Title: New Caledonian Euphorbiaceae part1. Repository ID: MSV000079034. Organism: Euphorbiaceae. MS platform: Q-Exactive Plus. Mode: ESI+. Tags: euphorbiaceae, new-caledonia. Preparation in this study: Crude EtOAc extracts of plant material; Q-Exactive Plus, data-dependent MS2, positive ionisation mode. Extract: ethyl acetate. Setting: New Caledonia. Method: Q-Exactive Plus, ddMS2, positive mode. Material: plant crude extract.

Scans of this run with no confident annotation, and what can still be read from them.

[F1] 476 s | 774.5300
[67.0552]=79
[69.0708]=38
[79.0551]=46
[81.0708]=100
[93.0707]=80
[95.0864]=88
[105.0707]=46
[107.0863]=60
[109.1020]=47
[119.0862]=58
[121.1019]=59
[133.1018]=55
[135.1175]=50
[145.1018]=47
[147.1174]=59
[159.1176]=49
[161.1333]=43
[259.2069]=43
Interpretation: Fragments with one fitting formula: 161.1333 C12H17+, 159.1176 C12H15+, 147.1174 C11H15+, 145.1018 C11H13+, 119.0862 C9H11+, 107.0863 C8H11+. No formula scored well. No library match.

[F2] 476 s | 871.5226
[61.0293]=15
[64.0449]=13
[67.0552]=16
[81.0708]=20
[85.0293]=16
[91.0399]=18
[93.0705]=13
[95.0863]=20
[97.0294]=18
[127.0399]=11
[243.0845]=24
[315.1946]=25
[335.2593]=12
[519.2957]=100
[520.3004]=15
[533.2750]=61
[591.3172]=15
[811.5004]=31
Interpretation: Fragments with one fitting formula: 93.0705 C7H9+. No formula scored well. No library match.

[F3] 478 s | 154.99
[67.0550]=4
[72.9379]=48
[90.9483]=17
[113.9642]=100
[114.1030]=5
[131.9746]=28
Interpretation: Likely inorganic or metal-containing ion. (p = 0.80)

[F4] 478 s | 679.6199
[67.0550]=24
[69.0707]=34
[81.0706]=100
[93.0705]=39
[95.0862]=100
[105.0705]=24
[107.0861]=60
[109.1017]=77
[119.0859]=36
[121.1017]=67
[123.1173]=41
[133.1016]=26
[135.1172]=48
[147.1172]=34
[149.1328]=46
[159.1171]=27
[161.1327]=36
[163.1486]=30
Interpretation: Fragments with one fitting formula: 163.1486 C12H19+, 161.1327 C12H17+, 159.1171 C12H15+, 149.1328 C11H17+, 147.1172 C11H15+, 123.1173 C9H15+, 119.0859 C9H11+, 109.1017 C8H13+, 107.0861 C8H11+, 105.0705 C8H9+, 95.0862 C7H11+, 93.0705 C7H9+, 81.0706 C6H9+. No formula scored well. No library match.

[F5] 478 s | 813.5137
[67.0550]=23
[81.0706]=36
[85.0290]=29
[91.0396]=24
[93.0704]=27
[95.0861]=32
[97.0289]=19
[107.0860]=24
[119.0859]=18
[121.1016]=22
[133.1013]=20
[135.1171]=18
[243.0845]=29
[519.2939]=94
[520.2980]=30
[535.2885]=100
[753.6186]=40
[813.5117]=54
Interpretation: Fragments with one fitting formula: 119.0859 C9H11+, 107.0860 C8H11+, 97.0289 C5H5O2+, 95.0861 C7H11+, 93.0704 C7H9+, 91.0396 C3H7O3+, 85.0290 C4H5O2+, 81.0706 C6H9+. No formula scored well. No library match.

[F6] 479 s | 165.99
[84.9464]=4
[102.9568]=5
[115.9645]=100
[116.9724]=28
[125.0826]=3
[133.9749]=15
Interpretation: Likely inorganic or metal-containing ion. (p = 0.80)

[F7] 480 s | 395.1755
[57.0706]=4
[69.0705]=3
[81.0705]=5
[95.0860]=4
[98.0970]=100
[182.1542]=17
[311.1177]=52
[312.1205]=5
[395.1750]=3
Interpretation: Fragments with one fitting formula: 98.0970 C6H12N+. No formula scored well. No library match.

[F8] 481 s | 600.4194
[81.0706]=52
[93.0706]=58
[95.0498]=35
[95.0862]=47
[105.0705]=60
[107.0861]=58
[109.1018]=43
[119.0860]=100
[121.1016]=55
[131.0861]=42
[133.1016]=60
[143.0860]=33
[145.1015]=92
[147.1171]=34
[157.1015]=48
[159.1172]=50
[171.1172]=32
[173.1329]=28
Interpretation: Fragments with one fitting formula: 173.1329 C13H17+, 171.1172 C13H15+, 159.1172 C12H15+, 157.1015 C12H13+, 147.1171 C11H15+, 145.1015 C11H13+, 143.0860 C11H11+, 131.0861 C10H11+, 119.0860 C9H11+, 109.1018 C8H13+, 107.0861 C8H11+, 105.0705 C8H9+, 95.0862 C7H11+, 95.0498 C6H7O+, 93.0706 C7H9+, 81.0706 C6H9+. No formula scored well. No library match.

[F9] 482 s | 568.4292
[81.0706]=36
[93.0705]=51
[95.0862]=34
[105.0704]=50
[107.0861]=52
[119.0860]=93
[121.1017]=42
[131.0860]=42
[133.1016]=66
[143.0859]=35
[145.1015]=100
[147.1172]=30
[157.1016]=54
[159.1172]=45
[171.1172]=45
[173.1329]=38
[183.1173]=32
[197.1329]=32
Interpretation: Fragments with one fitting formula: 173.1329 C13H17+, 171.1172 C13H15+, 159.1172 C12H15+, 157.1016 C12H13+, 147.1172 C11H15+, 145.1015 C11H13+, 143.0859 C11H11+, 131.0860 C10H11+, 119.0860 C9H11+, 107.0861 C8H11+, 105.0704 C8H9+, 95.0862 C7H11+, 93.0705 C7H9+, 81.0706 C6H9+. No formula scored well. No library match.

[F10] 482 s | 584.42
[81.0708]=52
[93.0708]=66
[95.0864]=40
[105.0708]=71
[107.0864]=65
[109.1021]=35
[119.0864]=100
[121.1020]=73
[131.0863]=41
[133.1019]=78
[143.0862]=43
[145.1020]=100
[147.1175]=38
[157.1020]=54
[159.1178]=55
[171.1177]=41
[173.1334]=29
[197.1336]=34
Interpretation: Fragments with one fitting formula: 173.1334 C13H17+, 171.1177 C13H15+, 157.1020 C12H13+, 147.1175 C11H15+, 145.1020 C11H13+, 143.0862 C11H11+, 131.0863 C10H11+. No formula scored well. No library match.

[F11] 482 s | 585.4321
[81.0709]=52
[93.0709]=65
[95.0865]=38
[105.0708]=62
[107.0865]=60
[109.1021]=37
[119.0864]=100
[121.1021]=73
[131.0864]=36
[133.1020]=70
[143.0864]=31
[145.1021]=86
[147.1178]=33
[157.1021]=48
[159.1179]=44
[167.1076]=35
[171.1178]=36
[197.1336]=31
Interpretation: Fragments with one fitting formula: 171.1178 C13H15+, 167.1076 C10H15O2+, 157.1021 C12H13+, 131.0864 C10H11+. No formula scored well. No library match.

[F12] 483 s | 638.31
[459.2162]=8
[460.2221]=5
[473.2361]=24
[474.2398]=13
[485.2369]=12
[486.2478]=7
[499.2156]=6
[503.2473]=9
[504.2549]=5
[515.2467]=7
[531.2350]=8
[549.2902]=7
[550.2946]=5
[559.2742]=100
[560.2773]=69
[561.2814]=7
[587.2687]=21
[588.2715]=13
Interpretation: No formula scored well. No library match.

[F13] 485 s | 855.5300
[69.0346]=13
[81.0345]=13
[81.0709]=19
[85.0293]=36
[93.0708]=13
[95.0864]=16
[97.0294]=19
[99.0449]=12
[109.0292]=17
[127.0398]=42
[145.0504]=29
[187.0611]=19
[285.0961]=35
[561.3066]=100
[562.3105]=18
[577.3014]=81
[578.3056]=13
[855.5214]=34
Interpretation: Fragments with one fitting formula: 127.0398 C6H7O3+, 109.0292 C6H5O2+, 99.0449 C5H7O2+. No formula scored well. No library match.

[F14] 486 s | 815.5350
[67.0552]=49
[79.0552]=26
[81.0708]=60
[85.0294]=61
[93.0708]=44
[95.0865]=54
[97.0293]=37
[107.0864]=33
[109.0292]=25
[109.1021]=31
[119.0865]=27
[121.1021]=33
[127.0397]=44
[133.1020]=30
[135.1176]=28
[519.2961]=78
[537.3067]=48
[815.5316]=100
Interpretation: Fragments with one fitting formula: 127.0397 C6H7O3+, 109.0292 C6H5O2+. No formula scored well. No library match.

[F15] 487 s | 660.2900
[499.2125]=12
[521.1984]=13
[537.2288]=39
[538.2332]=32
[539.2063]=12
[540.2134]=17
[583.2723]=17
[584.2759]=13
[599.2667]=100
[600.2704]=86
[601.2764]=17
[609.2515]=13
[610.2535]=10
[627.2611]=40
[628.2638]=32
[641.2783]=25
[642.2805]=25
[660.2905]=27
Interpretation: No formula scored well. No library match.

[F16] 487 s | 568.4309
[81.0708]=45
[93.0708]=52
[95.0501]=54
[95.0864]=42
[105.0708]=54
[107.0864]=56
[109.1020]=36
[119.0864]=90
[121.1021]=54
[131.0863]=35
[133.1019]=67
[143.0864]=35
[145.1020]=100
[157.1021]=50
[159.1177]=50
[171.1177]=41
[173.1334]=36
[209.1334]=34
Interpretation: Fragments with one fitting formula: 173.1334 C13H17+, 171.1177 C13H15+, 159.1177 C12H15+, 145.1020 C11H13+, 131.0863 C10H11+. No formula scored well. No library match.

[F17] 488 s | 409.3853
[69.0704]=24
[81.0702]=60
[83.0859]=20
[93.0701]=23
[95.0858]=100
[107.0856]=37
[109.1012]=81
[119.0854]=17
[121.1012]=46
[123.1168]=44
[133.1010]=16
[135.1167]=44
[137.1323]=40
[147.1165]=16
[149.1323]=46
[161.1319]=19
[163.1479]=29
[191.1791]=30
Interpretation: Fragments with one fitting formula: 163.1479 C12H19+, 149.1323 C11H17+, 147.1165 C11H15+, 137.1323 C10H17+, 123.1168 C9H15+, 119.0854 C9H11+, 109.1012 C8H13+, 107.0856 C8H11+, 95.0858 C7H11+, 93.0701 C7H9+, 83.0859 C6H11+, 81.0702 C6H9+, 69.0704 C5H9+. No formula scored well. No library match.

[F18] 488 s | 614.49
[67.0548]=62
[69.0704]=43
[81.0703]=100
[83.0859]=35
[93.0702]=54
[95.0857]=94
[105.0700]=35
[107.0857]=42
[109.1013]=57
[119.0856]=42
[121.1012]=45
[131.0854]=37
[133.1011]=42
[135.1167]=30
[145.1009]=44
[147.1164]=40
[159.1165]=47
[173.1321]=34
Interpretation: Fragments with one fitting formula: 173.1321 C13H17+, 159.1165 C12H15+, 147.1164 C11H15+, 145.1009 C11H13+, 131.0854 C10H11+, 119.0856 C9H11+, 109.1013 C8H13+, 107.0857 C8H11+, 105.0700 C8H9+, 95.0857 C7H11+, 93.0702 C7H9+, 83.0859 C6H11+, 81.0703 C6H9+, 69.0704 C5H9+, 67.0548 C5H7+. No formula scored well. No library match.

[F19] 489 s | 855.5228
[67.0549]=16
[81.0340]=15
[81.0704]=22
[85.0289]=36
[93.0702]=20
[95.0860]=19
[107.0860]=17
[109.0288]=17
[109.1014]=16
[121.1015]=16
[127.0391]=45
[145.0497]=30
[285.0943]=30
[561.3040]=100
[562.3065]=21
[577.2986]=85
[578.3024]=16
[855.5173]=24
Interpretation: Fragments with one fitting formula: 127.0391 C6H7O3+, 109.1014 C8H13+, 109.0288 C6H5O2+, 107.0860 C8H11+, 95.0860 C7H11+, 93.0702 C7H9+, 85.0289 C4H5O2+, 81.0704 C6H9+, 81.0340 C5H5O+, 67.0549 C5H7+. No formula scored well. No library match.

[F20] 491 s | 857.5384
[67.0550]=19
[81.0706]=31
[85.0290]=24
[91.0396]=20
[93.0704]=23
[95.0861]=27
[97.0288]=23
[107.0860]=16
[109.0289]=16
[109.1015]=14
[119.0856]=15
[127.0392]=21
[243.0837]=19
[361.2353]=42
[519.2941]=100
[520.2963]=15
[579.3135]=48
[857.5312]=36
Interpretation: Fragments with one fitting formula: 127.0392 C6H7O3+, 119.0856 C9H11+, 109.1015 C8H13+, 109.0289 C6H5O2+, 107.0860 C8H11+, 97.0288 C5H5O2+, 95.0861 C7H11+, 93.0704 C7H9+, 91.0396 C3H7O3+, 85.0290 C4H5O2+, 81.0706 C6H9+, 67.0550 C5H7+. No formula scored well. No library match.

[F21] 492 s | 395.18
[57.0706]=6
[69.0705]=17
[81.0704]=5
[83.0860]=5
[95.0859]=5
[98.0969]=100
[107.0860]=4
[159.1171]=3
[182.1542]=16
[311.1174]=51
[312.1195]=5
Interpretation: Fragments with one fitting formula: 98.0969 C6H12N+, 95.0859 C7H11+, 83.0860 C6H11+, 81.0704 C6H9+, 69.0705 C5H9+. No formula scored well. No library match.

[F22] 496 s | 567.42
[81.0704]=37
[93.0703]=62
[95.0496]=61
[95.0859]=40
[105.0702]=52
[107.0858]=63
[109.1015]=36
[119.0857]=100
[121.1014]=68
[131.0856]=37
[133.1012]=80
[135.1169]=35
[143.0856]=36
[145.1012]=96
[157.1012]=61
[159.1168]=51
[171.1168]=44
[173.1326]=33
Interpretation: Fragments with one fitting formula: 173.1326 C13H17+, 171.1168 C13H15+, 159.1168 C12H15+, 157.1012 C12H13+, 145.1012 C11H13+, 143.0856 C11H11+, 131.0856 C10H11+, 119.0857 C9H11+, 109.1015 C8H13+, 107.0858 C8H11+, 105.0702 C8H9+, 95.0859 C7H11+, 95.0496 C6H7O+, 93.0703 C7H9+, 81.0704 C6H9+. No formula scored well. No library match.

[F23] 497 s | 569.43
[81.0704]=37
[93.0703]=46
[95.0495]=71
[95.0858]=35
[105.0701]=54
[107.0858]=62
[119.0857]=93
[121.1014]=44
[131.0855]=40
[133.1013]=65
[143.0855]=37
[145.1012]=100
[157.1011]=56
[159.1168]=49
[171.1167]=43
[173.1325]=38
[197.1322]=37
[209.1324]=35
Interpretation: Fragments with one fitting formula: 173.1325 C13H17+, 171.1167 C13H15+, 159.1168 C12H15+, 157.1011 C12H13+, 145.1012 C11H13+, 143.0855 C11H11+, 131.0855 C10H11+, 119.0857 C9H11+, 107.0858 C8H11+, 105.0701 C8H9+, 95.0858 C7H11+, 95.0495 C6H7O+, 93.0703 C7H9+, 81.0704 C6H9+. No formula scored well. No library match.

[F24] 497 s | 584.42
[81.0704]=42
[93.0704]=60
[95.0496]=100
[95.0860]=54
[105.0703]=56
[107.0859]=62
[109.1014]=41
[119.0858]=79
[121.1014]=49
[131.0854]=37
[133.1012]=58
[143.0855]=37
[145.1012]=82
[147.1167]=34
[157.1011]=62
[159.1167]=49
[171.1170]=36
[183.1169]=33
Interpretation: Fragments with one fitting formula: 171.1170 C13H15+, 159.1167 C12H15+, 157.1011 C12H13+, 147.1167 C11H15+, 145.1012 C11H13+, 143.0855 C11H11+, 131.0854 C10H11+, 119.0858 C9H11+, 109.1014 C8H13+, 107.0859 C8H11+, 105.0703 C8H9+, 95.0860 C7H11+, 95.0496 C6H7O+, 93.0704 C7H9+, 81.0704 C6H9+. No formula scored well. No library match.

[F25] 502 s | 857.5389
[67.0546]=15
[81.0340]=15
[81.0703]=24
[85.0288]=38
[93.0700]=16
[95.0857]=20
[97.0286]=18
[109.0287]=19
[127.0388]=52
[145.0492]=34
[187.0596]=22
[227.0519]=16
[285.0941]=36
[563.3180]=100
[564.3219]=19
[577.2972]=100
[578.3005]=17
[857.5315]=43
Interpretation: Fragments with one fitting formula: 109.0287 C6H5O2+, 97.0286 C5H5O2+, 95.0857 C7H11+, 93.0700 C7H9+, 85.0288 C4H5O2+, 81.0703 C6H9+, 81.0340 C5H5O+, 67.0546 C5H7+. No formula scored well. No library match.
